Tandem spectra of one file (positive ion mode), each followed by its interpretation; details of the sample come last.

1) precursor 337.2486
strong (>30%): 188.0707 146.0601 [C9H8NO+] 132.0809 [C9H10N+]
medium (5-30%): 321.1670 297.0110 293.1279 255.0004 151.0391 [C8H7O3+] 144.0805 [C10H10N+] 142.1059 141.1023 [C7H13N2O+] 118.0655 [C8H8N+] 95.0861 [C7H11+] 70.0658 [C4H8N+]
Interpretation: Ion formula probably C19H33N2O3+. Another ion of the same compound would help confirm this. Estimated probability 0.58. Elutes at 8.6 min.

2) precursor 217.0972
strong (>30%): 217.0975 [precursor] 189.1023 [C11H13N2O+] 102.0554 [C4H8NO2+] 91.0547 [C7H7+] 70.0658 [C4H8N+]
medium (5-30%): 174.9795 161.1073 [C10H13N2+] 144.0808 [C10H10N+] 120.0810 [C8H10N+] 116.0709 114.0553 [C5H8NO2+] 112.0760 [C6H10NO+] 96.0813 [C6H10N+] 74.0607 [C3H8NO+]
Interpretation: Tentatively Cyclo-(dehydroAla-Phe), C=C1NC(=O)C(Cc2ccccc2)NC1=O (C12H12N2O2, [M+H]+). Estimated probability 0.58. Elutes at 8.6 min.
Ranked candidates for C12H12N2O2 [M+H]+: Cyclo-(dehydroAla-Phe), C=C1NC(=O)C(Cc2ccccc2)NC1=O: 0.58; other: 0.42

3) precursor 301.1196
strong (>30%): 283.1075 [C16H15N2O3+] 211.0868 [C13H11N2O+]
medium (5-30%): 301.1160 [precursor] 265.0971 [C16H13N2O2+] 247.0865 [C16H11N2O+] 239.0817 [C14H11N2O2+] 235.0867 [C15H11N2O+] 201.1232 185.0711 [C11H9N2O+] 133.0762 [C8H9N2+] 125.0964 [C8H13O+] 116.0710 [C5H10NO2+] 107.0859 [C8H11+] 84.0814 [C5H10N+]
Interpretation: Tentatively 3,4,5-trihydroxy-1-(9H-pyrido[3,4-b]indol-1-yl)pentan-1-one, O=C(CC(O)C(O)CO)c1nccc2c1[nH]c1ccccc12 (C16H16N2O4, [M+H]+). Likely class: Harmala alkaloids. Estimated probability 0.59. Elutes at 8.6 min.
Ranked candidates for C16H16N2O4 [M+H]+: 3,4,5-trihydroxy-1-(9H-pyrido[3,4-b]indol-1-yl)pentan-1-one, O=C(CC(O)C(O)CO)c1nccc2c1[nH]c1ccccc12: 0.59; 3,4,5-trihydroxy-2-(9H-pyrido[3,4-b]indol-1-yl)pentanal, O=CC(c1nccc2c1[nH]c1ccccc12)C(O)C(O)CO: 0.03; other: 0.38

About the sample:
Acquired on: Q Exactive
Extract: methanol
Medium: MYM
Run type: medium control
Dataset: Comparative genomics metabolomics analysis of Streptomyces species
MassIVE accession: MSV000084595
